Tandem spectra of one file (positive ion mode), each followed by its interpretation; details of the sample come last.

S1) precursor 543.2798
strong (>30%): 271.2062 [C19H27O+] 329.2139 330.2177 331.2280 [C21H31O3+] 332.2239 347.2283 349.2342 [C21H33O4+] 365.2325 [C21H33O5+]
medium (5-30%): 141.0150 313.2158 [C21H29O2+]
Likely formula C27H42O11 ([M+H]+, ion C27H43O11+). Estimated probability 0.82. It comes off at 3.0 min.
Structure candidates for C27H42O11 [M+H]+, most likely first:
  CC12CCC(OC3OC(C(=O)O)C(O)C(O)C3O)CC1CCC1C2C(=O)CC2(C)C1CCC2(O)C(O)CO (0.15)
  Cortolone-3-glucuronide, CC12CC(OC3OC(C(=O)O)C(O)C(O)C3O)CCC1CCC1C2C(=O)CC2(C)C1CCC2(O)C(O)CO (0.10)
  CC12CCC(O)CC1CCC1C2C(O)CC2(C)C1CCC2(O)C(=O)COC1OC(C(=O)O)C(O)C(O)C1O (0.04)
  other (0.71)

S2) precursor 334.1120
strong (>30%): 149.0588 [C9H9O2+] 202.0662
medium (5-30%): 105.0300 148.9668 150.0629 245.0955 254.1980 265.8783 267.0055 270.8286
Likely formula C12H17N5O5 ([M+Na]+, ion C12H17N5NaO5+). This ion alone may not settle the call. Estimated probability 0.76. It comes off at 1.3 min.

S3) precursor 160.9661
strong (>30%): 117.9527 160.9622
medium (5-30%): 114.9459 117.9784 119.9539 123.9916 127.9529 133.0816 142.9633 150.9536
Likely inorganic or metal-containing ion. A better scan would help confirm this. Estimated probability 0.74. It comes off at 7.0 min.

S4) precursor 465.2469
strong (>30%): 253.1908 271.2061 [C19H27O+] 412.2858 447.2362 [C25H35O7+ (H2O lost)]
medium (5-30%): 141.0182 [C6H5O4+] 199.1466 [C15H19+] 272.2106 448.2449 449.2387 465.2427 [C25H37O8+ (precursor)]
Best ion formula, uncertain: C25H37O8+. Estimated probability 0.52. It comes off at 3.1 min.

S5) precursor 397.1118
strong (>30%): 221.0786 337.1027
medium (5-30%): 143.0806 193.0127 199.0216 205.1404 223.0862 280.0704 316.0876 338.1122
Best ion formula, uncertain: C16H22NaO10+. A better scan would help confirm this. It comes off at 2.6 min.

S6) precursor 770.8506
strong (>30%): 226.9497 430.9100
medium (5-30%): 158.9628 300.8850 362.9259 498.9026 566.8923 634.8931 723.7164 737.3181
Probably not a sample metabolite as such: salt cluster ion, C11H7O18F6Na10+. Estimated probability 0.90. It comes off at 7.5 min.

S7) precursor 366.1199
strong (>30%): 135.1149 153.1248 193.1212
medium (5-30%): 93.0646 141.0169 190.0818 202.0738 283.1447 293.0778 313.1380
Best ion formula, uncertain: C17H20NO8+. A better scan would help confirm this. It comes off at 2.8 min.

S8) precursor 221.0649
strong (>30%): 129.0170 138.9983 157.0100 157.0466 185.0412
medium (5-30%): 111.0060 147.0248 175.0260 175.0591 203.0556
Best ion formula, uncertain: C8H13O7+. This ion alone may not settle the call. Much of the strong signal is not assigned to this ion. It comes off at 1.3 min.

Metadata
Species: Homo sapiens
MS platform: maXis
Run details: clinical group: healthy; material: urine
Project: DrugMetabolism
Accession: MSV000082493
